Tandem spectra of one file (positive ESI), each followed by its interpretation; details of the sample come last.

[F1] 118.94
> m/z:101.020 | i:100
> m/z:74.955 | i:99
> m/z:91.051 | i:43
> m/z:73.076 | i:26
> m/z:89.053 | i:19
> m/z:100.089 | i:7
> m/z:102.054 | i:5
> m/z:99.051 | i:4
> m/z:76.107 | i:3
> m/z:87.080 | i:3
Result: Reads as inorganic or metal-containing ion. This scan alone may not settle the call. (p = 0.78). Observed at 401 s.

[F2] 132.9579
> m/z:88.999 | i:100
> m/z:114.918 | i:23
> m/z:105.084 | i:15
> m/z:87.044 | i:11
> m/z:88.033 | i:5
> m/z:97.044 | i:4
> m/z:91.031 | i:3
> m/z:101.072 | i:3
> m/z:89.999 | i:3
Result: Reads as inorganic or metal-containing ion. This scan alone may not settle the call. (p = 0.74). Observed at 402 s.

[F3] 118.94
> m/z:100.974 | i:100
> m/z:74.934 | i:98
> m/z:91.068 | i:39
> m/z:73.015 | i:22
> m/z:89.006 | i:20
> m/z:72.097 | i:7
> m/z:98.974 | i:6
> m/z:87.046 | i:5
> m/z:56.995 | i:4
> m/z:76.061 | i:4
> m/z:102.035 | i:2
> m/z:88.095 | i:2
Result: Reads as inorganic or metal-containing ion. This scan alone may not settle the call. (p = 0.78). Observed at 402 s.

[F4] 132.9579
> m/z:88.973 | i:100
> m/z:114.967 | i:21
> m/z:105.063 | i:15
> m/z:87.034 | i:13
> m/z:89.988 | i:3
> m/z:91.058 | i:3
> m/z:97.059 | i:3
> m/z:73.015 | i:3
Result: Reads as inorganic or metal-containing ion. This scan alone may not settle the call. (p = 0.71). Observed at 403 s.

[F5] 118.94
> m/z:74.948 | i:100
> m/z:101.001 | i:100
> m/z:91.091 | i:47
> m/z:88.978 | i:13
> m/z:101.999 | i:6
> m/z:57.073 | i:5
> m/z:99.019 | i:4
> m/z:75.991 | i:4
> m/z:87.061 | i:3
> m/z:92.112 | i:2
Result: Reads as inorganic or metal-containing ion. This scan alone may not settle the call. (p = 0.78). Observed at 403 s.

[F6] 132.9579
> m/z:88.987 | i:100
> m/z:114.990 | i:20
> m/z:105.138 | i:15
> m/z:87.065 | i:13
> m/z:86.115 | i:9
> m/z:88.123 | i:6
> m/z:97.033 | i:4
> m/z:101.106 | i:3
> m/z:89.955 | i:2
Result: Reads as inorganic or metal-containing ion. This scan alone may not settle the call. (p = 0.75). Observed at 404 s.

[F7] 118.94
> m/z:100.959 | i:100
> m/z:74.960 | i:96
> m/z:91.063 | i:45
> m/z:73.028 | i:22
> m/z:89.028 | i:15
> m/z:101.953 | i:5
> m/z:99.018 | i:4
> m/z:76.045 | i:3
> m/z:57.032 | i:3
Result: Reads as inorganic or metal-containing ion. This scan alone may not settle the call. (p = 0.78). Observed at 404 s.

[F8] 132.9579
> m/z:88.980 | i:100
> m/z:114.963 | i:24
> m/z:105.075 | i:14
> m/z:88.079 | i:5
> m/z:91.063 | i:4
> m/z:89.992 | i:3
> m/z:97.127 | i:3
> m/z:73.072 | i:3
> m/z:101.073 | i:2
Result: Reads as inorganic or metal-containing ion. This scan alone may not settle the call. (p = 0.76). Observed at 405 s.

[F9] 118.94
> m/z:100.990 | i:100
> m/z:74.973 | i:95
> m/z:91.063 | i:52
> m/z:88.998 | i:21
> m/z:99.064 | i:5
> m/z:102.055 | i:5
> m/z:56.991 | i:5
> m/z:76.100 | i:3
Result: Reads as inorganic or metal-containing ion. This scan alone may not settle the call. (p = 0.78). Observed at 405 s.

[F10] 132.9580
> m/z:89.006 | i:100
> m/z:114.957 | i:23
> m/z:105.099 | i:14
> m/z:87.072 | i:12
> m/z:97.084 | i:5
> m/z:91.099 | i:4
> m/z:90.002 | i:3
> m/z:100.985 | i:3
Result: Reads as inorganic or metal-containing ion. This scan alone may not settle the call. (p = 0.70). Observed at 406 s.

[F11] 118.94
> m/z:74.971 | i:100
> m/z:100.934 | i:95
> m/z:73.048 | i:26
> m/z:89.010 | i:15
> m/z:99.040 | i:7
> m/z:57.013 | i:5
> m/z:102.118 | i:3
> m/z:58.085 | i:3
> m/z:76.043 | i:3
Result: Reads as inorganic or metal-containing ion. (p = 0.80). Observed at 406 s.

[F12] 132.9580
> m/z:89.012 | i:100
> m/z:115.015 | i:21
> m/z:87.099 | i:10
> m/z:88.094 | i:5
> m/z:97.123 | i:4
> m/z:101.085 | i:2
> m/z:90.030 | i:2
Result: Reads as inorganic or metal-containing ion. This scan alone may not settle the call. (p = 0.69). Observed at 407 s.

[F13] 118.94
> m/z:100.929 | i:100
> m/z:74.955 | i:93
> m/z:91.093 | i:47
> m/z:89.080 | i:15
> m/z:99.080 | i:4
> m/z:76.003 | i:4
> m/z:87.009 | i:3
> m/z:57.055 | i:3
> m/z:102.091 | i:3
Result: Reads as inorganic or metal-containing ion. This scan alone may not settle the call. (p = 0.78). Observed at 407 s.

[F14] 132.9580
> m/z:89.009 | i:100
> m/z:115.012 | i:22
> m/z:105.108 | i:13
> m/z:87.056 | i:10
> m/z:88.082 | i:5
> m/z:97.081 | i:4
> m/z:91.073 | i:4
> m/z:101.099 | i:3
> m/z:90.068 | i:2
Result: Reads as inorganic or metal-containing ion. This scan alone may not settle the call. (p = 0.66). Observed at 408 s.

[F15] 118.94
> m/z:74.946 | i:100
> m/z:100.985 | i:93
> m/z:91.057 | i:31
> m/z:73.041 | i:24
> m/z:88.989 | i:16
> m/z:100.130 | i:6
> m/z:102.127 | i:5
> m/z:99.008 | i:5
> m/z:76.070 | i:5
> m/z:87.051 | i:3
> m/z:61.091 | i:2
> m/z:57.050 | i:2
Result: Reads as inorganic or metal-containing ion. This scan alone may not settle the call. (p = 0.78). Observed at 408 s.

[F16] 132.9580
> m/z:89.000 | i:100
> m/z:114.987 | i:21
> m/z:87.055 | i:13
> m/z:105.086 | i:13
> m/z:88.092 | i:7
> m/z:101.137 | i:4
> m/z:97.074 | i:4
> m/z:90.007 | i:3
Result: Reads as inorganic or metal-containing ion. This scan alone may not settle the call. (p = 0.74). Observed at 409 s.

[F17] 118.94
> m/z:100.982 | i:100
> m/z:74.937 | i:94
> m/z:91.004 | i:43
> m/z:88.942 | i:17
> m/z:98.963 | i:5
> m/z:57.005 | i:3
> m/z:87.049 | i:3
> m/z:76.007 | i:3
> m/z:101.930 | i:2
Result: Reads as inorganic or metal-containing ion. This scan alone may not settle the call. (p = 0.78). Observed at 410 s.

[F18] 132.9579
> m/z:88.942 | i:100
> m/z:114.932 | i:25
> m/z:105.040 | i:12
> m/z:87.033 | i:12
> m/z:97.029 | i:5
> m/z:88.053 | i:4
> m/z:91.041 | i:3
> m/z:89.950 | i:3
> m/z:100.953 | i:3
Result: Reads as inorganic or metal-containing ion. This scan alone may not settle the call. (p = 0.69). Observed at 410 s.

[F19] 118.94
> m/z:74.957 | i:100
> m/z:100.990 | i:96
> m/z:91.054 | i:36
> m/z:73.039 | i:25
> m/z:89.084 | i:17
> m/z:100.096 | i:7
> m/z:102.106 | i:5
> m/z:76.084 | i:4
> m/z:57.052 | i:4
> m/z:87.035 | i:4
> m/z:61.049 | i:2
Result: Reads as inorganic or metal-containing ion. This scan alone may not settle the call. (p = 0.78). Observed at 411 s.

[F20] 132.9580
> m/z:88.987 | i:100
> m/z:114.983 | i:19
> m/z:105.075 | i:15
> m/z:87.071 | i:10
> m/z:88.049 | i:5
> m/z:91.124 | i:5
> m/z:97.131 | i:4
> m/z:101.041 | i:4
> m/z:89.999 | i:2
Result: Reads as inorganic or metal-containing ion. This scan alone may not settle the call. (p = 0.75). Observed at 411 s.

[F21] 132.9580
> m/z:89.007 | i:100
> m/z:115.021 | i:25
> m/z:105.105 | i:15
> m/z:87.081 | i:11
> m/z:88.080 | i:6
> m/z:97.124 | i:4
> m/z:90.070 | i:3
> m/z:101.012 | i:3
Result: Reads as inorganic or metal-containing ion. This scan alone may not settle the call. (p = 0.72). Observed at 412 s.

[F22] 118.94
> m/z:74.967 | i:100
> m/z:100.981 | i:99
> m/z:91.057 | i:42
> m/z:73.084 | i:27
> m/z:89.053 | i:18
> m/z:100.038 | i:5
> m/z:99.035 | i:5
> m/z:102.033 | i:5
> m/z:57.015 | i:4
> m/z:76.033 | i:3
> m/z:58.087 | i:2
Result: Reads as inorganic or metal-containing ion. (p = 0.80). Observed at 413 s.

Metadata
Mass spectrometer: LTQ Orbitrap Velos (Thermo Scientific)
This injection: run type: pooled QC
Study: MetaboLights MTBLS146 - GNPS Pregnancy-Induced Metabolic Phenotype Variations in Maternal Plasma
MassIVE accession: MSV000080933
